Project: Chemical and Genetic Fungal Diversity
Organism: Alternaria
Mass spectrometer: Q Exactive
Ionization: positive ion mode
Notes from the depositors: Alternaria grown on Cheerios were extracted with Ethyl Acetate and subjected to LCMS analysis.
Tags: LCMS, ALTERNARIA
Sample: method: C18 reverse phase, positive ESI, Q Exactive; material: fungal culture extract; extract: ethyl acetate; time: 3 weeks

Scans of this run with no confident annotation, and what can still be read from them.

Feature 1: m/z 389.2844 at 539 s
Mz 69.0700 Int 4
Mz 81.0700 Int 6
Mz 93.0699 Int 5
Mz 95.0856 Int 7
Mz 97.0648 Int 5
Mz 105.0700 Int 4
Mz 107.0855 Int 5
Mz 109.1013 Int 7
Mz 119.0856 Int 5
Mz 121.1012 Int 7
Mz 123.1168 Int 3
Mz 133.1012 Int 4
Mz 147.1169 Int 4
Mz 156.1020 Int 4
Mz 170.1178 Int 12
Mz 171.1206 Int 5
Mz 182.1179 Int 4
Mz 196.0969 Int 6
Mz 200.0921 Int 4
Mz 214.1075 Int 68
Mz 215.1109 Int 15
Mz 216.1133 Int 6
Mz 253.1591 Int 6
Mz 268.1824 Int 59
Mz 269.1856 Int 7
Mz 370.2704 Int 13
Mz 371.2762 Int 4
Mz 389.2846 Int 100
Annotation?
Best ion formula, uncertain: C28H37O+. Another ion of the same compound would help confirm this.

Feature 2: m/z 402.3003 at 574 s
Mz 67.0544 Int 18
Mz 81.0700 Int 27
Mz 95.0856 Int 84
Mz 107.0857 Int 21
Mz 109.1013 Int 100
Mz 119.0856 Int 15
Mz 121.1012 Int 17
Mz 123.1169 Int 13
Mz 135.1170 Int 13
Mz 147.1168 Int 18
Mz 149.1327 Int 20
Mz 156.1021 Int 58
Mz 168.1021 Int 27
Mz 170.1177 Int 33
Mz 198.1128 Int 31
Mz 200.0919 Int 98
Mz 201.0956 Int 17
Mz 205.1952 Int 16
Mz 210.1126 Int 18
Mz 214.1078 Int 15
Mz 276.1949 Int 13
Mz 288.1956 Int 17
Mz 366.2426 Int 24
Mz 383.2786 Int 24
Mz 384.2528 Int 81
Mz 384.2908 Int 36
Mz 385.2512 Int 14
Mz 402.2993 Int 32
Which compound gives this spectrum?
Ion C25H40NO3+, likely [M+H]+ of C25H39NO3; structure open.
Peaks:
- 67.0544 C5H7+
- 81.0700 C6H9+
- 95.0856 C7H11+
- 107.0857 C8H11+
- 109.1013 C8H13+
- 119.0856 C9H11+
- 123.1169 C9H15+
- 135.1170 C10H15+
- 147.1168 C11H15+
- 149.1327 C11H17+
- 156.1021 C8H14NO2+
- 168.1021 C9H14NO2+
- 170.1177 C9H16NO2+
- 198.1128 C10H16NO3+
- 205.1952 C15H25+
- 210.1126 C11H16NO3+
- 276.1949 C17H26NO2+
- 288.1956 C18H26NO2+
- 384.2908 C25H38NO2+ loss of H2O
- 402.2993 precursor
Possible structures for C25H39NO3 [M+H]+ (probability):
- 0.12 CC=C(C)C1C(C)CC2CCCC(C)C2C1C(O)=C1C(=O)C(C(C)C)N(C)C1=O (in silico)
- 0.88 other

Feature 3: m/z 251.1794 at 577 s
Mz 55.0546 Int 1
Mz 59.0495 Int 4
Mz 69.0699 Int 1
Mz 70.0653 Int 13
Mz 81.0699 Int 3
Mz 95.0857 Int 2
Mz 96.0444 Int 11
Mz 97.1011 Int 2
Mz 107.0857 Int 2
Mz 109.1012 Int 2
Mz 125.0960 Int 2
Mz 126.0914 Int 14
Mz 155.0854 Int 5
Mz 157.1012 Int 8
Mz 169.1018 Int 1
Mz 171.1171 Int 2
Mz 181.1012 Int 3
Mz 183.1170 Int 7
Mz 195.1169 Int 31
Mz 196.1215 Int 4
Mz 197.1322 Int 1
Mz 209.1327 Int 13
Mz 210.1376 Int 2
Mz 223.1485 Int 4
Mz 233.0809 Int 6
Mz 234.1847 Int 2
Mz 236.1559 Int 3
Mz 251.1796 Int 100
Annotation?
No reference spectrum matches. Formula: undetermined. Losses from the precursor: C2H4 to 223.1485, C3H6 to 209.1327, C4H8 to 195.1169, C5H8 to 183.1170. By mass alone: 171.1171 C13H15+, 157.1012 C12H13+, 155.0854 C12H11+, 107.0857 C8H11+, 95.0857 C7H11+, 81.0699 C6H9+, 59.0495 C3H7O+.

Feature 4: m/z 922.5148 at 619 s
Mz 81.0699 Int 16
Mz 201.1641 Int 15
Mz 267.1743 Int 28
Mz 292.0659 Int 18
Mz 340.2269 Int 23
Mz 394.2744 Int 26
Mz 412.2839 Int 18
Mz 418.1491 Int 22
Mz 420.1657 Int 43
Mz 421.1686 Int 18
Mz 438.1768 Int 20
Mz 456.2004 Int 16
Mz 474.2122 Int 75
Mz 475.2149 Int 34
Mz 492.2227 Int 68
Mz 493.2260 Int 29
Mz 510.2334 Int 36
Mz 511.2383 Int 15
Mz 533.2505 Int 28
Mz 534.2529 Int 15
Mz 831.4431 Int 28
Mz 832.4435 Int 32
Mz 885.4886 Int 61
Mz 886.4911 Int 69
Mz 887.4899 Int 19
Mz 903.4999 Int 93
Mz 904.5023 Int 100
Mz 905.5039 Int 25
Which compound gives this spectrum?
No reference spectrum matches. Formula: undetermined. Losses from the precursor: H2O to 904.5023. By mass alone: 81.0699 C6H9+.

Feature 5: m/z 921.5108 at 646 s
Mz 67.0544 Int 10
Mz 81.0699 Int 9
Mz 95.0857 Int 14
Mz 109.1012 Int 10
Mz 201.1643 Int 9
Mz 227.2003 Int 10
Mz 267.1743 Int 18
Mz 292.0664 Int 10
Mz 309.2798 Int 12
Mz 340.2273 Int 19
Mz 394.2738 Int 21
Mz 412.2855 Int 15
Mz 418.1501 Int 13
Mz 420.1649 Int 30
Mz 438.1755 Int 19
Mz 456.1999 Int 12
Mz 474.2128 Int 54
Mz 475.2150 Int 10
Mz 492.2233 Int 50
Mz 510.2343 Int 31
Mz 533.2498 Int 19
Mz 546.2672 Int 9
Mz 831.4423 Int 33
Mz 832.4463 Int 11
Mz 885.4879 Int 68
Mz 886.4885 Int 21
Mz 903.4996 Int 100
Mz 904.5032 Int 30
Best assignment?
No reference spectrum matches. Formula: undetermined. Losses from the precursor: H2O to 903.4996, 2 H2O to 885.4879. By mass alone: 109.1012 C8H13+, 95.0857 C7H11+, 81.0699 C6H9+, 67.0544 C5H7+.

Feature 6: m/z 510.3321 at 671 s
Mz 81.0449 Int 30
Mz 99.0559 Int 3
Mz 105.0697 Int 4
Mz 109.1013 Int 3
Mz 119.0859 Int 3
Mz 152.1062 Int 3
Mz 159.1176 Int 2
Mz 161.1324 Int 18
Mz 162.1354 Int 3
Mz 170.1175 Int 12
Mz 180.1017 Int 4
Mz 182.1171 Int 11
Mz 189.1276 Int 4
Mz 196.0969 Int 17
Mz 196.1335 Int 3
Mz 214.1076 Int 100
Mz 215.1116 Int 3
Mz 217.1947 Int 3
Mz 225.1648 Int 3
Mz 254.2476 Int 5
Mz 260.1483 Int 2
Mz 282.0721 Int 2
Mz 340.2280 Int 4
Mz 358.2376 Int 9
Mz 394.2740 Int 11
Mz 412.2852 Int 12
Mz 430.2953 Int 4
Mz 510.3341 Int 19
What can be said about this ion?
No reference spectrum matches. Formula candidates: C30H44N3O4+ (97% of fragment height). By mass alone: 170.1175 C9H16NO2+, 161.1324 C12H17+, 81.0449 C4H5N2+.

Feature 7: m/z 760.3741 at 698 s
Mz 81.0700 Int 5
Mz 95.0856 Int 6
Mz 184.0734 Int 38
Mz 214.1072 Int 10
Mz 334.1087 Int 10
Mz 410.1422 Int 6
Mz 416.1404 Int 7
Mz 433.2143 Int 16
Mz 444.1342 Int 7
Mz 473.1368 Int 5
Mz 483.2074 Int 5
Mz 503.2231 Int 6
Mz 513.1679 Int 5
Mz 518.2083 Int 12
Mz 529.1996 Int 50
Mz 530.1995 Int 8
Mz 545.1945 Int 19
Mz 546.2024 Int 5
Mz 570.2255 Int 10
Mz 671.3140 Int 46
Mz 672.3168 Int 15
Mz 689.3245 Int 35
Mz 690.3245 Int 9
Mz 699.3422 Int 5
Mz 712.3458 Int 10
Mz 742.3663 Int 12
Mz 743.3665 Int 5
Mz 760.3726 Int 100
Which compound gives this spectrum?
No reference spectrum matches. Formula: undetermined. By mass alone: 95.0856 C7H11+, 81.0700 C6H9+.

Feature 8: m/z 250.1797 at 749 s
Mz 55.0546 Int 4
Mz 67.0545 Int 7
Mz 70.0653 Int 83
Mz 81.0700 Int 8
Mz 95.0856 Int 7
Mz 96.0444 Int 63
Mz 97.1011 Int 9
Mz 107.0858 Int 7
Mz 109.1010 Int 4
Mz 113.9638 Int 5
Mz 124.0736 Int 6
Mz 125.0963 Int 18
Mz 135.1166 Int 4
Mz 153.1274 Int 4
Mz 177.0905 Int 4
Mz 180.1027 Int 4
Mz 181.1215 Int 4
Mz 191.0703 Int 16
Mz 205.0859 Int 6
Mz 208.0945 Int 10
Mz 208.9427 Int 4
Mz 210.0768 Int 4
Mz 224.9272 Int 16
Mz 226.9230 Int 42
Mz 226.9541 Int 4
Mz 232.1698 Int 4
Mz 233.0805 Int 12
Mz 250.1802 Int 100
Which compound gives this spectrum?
Ion C15H24NO2+, likely [M+H]+ of C15H23NO2; structure open. Class: Organooxygen compounds.
Peaks:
- 55.0546 C4H7+
- 67.0545 C5H7+
- 70.0653 C4H8N+
- 81.0700 C6H9+
- 95.0856 C7H11+
- 96.0444 C5H6NO+
- 97.1011 C7H13+
- 107.0858 C8H11+
- 109.1010 C8H13+
- 125.0963 C8H13O+
- 135.1166 C10H15+
- 153.1274 C10H17O+ loss of C5H7NO
- 177.0905 C11H13O2+ loss of C4H11N
- 180.1027 C10H14NO2+ loss of C5H10
- 181.1215 C11H17O2+ loss of C4H7N
- 232.1698 C15H22NO+ loss of H2O
- 250.1802 precursor
Possible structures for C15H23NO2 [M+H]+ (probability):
- 0.51 1-(2,3-dihydro-1H-pyrrol-1-yl)-2-methyldec-8-ene-1,3-dione, CC=CCCCCC(=O)C(C)C(=O)N1C=CCC1
- 0.49 other
